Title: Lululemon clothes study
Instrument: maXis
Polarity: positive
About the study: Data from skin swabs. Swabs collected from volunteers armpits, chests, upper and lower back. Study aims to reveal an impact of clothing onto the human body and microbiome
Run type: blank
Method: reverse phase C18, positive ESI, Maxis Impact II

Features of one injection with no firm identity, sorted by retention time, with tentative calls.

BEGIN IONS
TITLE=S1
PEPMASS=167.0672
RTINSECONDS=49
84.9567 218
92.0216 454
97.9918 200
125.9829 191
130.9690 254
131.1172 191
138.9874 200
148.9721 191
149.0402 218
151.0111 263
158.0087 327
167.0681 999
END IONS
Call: Tentative composition C7H12NaO3+. This ion alone may not settle the call. Some main peaks are unassigned, so the spectrum may be mixed.

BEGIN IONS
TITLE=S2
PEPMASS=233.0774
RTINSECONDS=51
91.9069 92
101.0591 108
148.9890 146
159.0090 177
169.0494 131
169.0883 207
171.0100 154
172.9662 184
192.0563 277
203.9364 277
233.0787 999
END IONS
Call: Tentative composition C11H14NaO4+. This ion alone may not settle the call.

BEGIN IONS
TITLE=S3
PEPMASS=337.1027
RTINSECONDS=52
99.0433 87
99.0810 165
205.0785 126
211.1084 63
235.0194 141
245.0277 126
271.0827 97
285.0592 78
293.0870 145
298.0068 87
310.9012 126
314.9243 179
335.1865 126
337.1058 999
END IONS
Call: Composition C18H18NaO5+; not identified further. This ion alone may not settle the call.

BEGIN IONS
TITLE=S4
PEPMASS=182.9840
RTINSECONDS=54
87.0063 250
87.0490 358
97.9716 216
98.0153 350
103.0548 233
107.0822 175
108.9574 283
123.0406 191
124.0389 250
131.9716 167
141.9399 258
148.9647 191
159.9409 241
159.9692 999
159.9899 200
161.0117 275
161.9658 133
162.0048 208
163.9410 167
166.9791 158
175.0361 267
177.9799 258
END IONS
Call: Reads as inorganic or metal-containing ion. A better scan would help confirm this.

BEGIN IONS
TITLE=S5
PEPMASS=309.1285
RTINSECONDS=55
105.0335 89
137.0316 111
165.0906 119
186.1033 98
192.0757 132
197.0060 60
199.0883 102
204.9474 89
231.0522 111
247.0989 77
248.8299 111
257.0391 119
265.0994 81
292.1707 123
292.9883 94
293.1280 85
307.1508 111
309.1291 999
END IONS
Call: Tentative composition C14H22NaO6+. This ion alone may not settle the call.

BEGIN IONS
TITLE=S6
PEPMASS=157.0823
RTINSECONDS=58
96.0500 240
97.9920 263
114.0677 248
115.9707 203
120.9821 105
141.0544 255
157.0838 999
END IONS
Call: Tentative composition C6H14NaO3+. A better scan would help confirm this.

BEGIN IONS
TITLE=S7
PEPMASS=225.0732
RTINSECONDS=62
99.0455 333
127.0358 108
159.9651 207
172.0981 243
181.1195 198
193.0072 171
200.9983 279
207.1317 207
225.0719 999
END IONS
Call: Tentative composition C9H14NaO5+. This ion alone may not settle the call.

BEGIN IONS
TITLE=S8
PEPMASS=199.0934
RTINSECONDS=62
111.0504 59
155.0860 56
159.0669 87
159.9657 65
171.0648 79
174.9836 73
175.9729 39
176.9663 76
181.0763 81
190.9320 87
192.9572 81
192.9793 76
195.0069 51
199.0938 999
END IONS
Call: Tentative composition C8H16NaO4+. This ion alone may not settle the call.

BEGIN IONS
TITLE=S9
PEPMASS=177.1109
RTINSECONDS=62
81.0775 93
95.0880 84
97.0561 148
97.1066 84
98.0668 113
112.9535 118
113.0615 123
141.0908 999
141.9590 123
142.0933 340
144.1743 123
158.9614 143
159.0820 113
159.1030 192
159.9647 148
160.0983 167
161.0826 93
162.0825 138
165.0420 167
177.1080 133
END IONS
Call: Composition C8H17O4+; not identified further. A better scan would help confirm this.

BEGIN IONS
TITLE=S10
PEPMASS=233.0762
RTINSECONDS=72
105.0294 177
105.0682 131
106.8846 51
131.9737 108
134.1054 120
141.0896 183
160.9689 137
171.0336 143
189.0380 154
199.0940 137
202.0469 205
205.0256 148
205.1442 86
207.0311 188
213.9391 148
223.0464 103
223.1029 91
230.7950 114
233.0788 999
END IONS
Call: Tentative composition C11H14NaO4+. A better scan would help confirm this.

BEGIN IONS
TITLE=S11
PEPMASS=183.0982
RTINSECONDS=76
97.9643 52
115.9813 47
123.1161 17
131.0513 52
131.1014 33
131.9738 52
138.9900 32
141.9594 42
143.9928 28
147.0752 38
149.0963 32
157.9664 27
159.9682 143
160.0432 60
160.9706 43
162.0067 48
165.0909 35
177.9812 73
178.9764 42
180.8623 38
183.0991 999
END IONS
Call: Reads as inorganic or metal-containing ion. A better scan would help confirm this.

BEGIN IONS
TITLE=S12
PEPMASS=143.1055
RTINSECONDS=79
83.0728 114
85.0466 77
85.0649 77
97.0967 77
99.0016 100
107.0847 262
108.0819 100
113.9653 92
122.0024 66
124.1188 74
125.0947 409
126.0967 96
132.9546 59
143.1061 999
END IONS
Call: Ion C8H15O2+, likely [M+H]+ of C8H14O2; structure open.

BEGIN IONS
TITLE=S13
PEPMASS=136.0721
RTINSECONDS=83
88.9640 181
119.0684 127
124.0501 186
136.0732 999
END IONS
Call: Tentative composition C6H11NNaO+. A better scan would help confirm this.

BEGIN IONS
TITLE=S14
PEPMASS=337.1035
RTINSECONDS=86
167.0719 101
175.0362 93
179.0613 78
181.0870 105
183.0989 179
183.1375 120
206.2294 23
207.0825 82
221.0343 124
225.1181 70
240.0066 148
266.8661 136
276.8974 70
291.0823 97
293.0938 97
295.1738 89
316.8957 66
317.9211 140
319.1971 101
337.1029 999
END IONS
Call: Composition C18H18NaO5+; not identified further. This ion alone may not settle the call.

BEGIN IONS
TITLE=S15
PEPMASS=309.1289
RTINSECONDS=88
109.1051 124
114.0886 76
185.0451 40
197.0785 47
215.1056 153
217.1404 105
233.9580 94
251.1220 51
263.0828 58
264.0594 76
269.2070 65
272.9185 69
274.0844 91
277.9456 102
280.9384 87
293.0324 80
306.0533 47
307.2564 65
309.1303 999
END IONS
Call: Tentative composition C14H22NaO6+. This ion alone may not settle the call.

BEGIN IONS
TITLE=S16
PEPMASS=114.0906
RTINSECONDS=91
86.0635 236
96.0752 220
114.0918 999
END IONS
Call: Composition C6H12NO+; not identified further. A better scan would help confirm this.
